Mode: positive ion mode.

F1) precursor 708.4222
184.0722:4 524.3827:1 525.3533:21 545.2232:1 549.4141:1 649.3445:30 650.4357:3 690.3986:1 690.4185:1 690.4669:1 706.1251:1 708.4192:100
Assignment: Ion formula probably C36H64NNaO9P+. Confidence 0.65. RT 2.4 min.
Annotated peaks: 649.3445 = C33H55NaO9P+ loss of C3H9N; 708.4192 = precursor
Structure candidates for C36H64NO9P [M+Na]+, most likely first: CCCCCCCCCCCCCCCC(=O)OCC(COP(=O)([O-])OCC[N+](C)(C)C)OC(=O)CCCCCOc1ccccc1 (in silico) (13%); other (87%)

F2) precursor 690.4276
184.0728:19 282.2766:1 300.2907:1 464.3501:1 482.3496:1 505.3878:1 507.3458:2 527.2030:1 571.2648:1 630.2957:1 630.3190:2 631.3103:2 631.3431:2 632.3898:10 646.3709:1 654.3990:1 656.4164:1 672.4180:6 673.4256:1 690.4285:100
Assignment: Precursor loses H2O to 672.4180. Ranked ion formulas (unconfirmed): C35H65NO10P+ 0.73; C37H60N3O9+ 0.25. If right, neutral C35H64NO10P, [M+H]+. If C35H65NO10P+: assigned ions: 672.4180 C35H63NO9P+, 646.3709 C32H57NO10P+, 632.3898 C32H59NO9P+, 505.3878 C31H53O5+, 282.2766 C18H36NO+. RT 1.9 min.

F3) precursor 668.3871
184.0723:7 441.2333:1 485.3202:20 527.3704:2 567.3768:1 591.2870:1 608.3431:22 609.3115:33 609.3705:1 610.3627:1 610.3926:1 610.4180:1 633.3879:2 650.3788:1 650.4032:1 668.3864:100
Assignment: Ranked ion formulas (unconfirmed): C37H54N3O8+ 0.14. RT 1.9 min.

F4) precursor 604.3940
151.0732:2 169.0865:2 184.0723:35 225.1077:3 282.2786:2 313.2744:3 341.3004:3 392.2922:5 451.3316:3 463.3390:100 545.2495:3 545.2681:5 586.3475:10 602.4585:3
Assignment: Ion formula probably C31H59NO8P+. RT 2.0 min.
Annotated peaks: 392.2922 = C20H43NO4P+; 463.3390 = C28H47O5+

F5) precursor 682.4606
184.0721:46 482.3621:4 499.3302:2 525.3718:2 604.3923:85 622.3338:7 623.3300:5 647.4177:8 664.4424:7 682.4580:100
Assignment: [M+H]+ of C34H68NO10P; a weak lead is COCCCCCCCCCCCC(=O)OCC(COP(=O)([O-])OCC[N+](C)(C)C)OC(=O)CCCCCCCCCCCOC or something close to it. Confidence 0.57. RT 2.5 min.
Annotated peaks: 482.3621 = C24H53NO6P+; 604.3923 = C31H59NO8P+ loss of C3H10O2; 682.4580 = precursor
Structure candidates for C34H68NO10P [M+H]+, most likely first: COCCCCCCCCCCCC(=O)OCC(COP(=O)([O-])OCC[N+](C)(C)C)OC(=O)CCCCCCCCCCCOC (57%); other (43%)

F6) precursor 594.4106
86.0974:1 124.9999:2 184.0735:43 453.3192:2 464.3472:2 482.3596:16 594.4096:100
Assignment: C30H61NO8P+; most likely C30H60NO8P as [M+H]+. No structure assigned. Class: Glycerophospholipids. Confidence 0.96. RT 2.3 min.
Annotated peaks: 482.3596 = C24H53NO6P+; 594.4096 = precursor

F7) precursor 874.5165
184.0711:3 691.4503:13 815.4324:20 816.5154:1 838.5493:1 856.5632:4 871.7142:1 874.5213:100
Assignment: C46H78NNaO11P+; most likely C46H78NO11P as [M+Na]+. No structure assigned. RT 2.8 min.

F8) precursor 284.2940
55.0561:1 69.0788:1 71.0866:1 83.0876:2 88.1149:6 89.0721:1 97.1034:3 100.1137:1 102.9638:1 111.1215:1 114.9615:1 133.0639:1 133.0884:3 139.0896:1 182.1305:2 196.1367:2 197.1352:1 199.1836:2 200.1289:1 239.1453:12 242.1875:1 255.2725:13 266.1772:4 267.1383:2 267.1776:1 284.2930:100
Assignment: Ion formula probably C18H38NO+. A better scan would help confirm this. RT 2.8 min.

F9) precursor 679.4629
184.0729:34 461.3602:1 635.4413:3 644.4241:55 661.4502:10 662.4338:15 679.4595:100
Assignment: Ranked ion formulas (unconfirmed): C41H63N2O6+ 0.50; C39H64N2NaO6+ 0.25. If C41H63N2O6+: fragments: 661.4502 C41H61N2O5+, 644.4241 C41H58NO5+, 635.4413 C39H59N2O5+. RT 2.2 min.

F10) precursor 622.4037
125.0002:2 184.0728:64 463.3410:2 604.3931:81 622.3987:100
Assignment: Precursor loses H2O to 604.3931. Ranked ion formulas (unconfirmed): C38H56NO6+ 0.47; C31H61NO9P+ 0.33; C36H57NNaO6+ 0.11. RT 2.0 min.

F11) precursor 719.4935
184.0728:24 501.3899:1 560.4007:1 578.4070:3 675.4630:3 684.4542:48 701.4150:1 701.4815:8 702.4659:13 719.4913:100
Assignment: Ranked ion formulas (unconfirmed): C44H67N2O6+ 0.29. RT 2.4 min.

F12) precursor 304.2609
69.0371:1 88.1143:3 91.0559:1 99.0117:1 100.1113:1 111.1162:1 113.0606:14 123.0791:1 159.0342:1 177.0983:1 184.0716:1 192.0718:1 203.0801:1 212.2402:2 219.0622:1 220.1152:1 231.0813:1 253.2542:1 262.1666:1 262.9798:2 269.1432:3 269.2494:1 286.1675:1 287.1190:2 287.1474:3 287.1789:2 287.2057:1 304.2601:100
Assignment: Ion formula probably C18H35NNaO+. Another ion of the same compound would help confirm this. RT 2.6 min.

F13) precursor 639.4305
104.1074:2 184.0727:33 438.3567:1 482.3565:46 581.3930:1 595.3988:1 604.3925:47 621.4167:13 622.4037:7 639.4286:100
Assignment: Ion formula probably C31H64N2O9P+. RT 2.1 min.
Annotated peaks: 482.3565 = C24H53NO6P+; 604.3925 = C31H59NO8P+ loss of H2O + NH3; 622.4037 = C31H61NO9P+ loss of NH3; 639.4286 = precursor

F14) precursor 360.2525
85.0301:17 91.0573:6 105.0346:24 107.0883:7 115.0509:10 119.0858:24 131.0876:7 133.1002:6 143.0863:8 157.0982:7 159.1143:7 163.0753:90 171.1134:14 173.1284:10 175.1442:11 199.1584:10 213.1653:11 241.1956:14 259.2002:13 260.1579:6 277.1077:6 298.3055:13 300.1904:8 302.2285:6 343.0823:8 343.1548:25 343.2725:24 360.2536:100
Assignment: Ion formula probably C22H34NO3+. Confidence 0.54. RT 2.2 min.
Annotated peaks: 105.0346 = C7H5O+; 119.0858 = C9H11+; 133.1002 = C10H13+; 143.0863 = C11H11+; 163.0753 = C10H11O2+; 213.1653 = C16H21+; 241.1956 = C18H25+; 360.2536 = precursor

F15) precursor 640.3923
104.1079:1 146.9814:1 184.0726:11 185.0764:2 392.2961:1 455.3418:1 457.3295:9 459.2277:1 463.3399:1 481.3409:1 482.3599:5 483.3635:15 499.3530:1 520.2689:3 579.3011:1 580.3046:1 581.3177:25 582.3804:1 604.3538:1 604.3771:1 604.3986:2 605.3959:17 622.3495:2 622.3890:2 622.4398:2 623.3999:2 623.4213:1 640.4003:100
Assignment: Likely the lipid PC 24:2 (C32H60NO8P, [M+Na]+). Confidence 0.90. RT 2.3 min.
Annotated peaks: 581.3177 = C29H51NaO8P+ loss of C3H9N; 622.3890 = C32H58NNaO7P+ loss of H2O; 640.4003 = precursor

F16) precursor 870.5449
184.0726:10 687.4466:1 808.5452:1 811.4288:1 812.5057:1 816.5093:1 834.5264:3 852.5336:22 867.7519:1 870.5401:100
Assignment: Precursor loses H2O to 852.5336, 2 H2O to 834.5264. RT 2.1 min.

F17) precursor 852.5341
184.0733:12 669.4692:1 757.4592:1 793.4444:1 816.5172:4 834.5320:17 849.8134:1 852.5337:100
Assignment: C46H79NO11P+; most likely C46H78NO11P as [M+H]+. No structure assigned. Class: Glycerophospholipids. Another ion of the same compound would help confirm this. Confidence 0.84. RT 2.8 min.
Annotated peaks: 757.4592 = C40H70O11P+ loss of C6H9N; 816.5172 = C46H75NO9P+ loss of 2 H2O; 834.5320 = C46H77NO10P+ loss of H2O; 852.5337 = precursor

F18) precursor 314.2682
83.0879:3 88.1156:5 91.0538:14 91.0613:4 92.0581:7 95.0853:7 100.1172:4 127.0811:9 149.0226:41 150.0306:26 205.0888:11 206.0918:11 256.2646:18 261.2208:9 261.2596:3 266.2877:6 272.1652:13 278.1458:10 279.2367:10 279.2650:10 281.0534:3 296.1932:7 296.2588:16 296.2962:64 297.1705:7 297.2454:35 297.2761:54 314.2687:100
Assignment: Ion formula probably C18H36NO3+. RT 2.3 min.

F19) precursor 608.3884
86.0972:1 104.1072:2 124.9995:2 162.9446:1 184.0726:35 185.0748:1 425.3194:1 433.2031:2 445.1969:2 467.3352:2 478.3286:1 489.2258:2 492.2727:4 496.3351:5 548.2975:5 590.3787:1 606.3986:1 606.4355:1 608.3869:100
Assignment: A weak lead: PC 22:1;O, C30H58NO9P, [M+H]+. Confidence 0.68. RT 1.9 min.
Annotated peaks: 104.1072 = C5H14NO+; 124.9995 = C2H6O4P+; 467.3352 = C27H47O6+; 492.2727 = C23H43NO8P+; 496.3351 = C24H51NO7P+; 608.3869 = precursor

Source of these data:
Organism: Mus musculus
Run details: health: control; material: kidney; enos background: +/+; genotype: db/m
Study: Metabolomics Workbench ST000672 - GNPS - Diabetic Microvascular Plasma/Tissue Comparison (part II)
